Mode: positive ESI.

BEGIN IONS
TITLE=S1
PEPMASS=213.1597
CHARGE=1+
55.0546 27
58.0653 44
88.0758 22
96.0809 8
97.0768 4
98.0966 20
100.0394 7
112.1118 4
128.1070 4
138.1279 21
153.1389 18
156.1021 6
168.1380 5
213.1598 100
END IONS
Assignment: Best ion formula, uncertain: C11H21N2O2+. (p = 0.89). Elutes at 132 s.
Fragment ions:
- 213.1598: C11H21N2O2+ precursor
- 168.1380: C10H18NO+ (CH3NO lost)
- 156.1021: C8H14NO2+ (C3H7N lost)
- 153.1389: C9H17N2+ (C2H4O2 lost)
- 138.1279: C9H16N+ (C2H5NO2 lost)
- 128.1070: C7H14NO+ (C4H7NO lost)
- 112.1118: C7H14N+
- 100.0394: C4H6NO2+
- 98.0966: C6H12N+
- 97.0768: C5H9N2+
- 96.0809: C6H10N+
- 88.0758: C4H10NO+
- 58.0653: C3H8N+
- 55.0546: C4H7+
Chance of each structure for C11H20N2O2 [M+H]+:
- [(2,2,6,6-tetramethylpiperidin-4-ylidene)amino] acetate, CC(=O)ON=C1CC(C)(C)NC(C)(C)C1 0.29
- other 0.71

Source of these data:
Species: Komagataella phaffii
Acquired on: Q Exactive HF
Preparation in this study: Yeast lipid extract; 2D LC with HILIC (BEH Amide) void volume passed to RP (HSS T3) column; Q Exactive HF, data-dependent MS/MS, positive mode.
Method: 2D HILIC-RP LC-MS/MS, positive mode, Q Exactive HF, data-dependent
Material: yeast cells lipid extract
Title: Komagataella phaffii lipids 2D RP HILIC
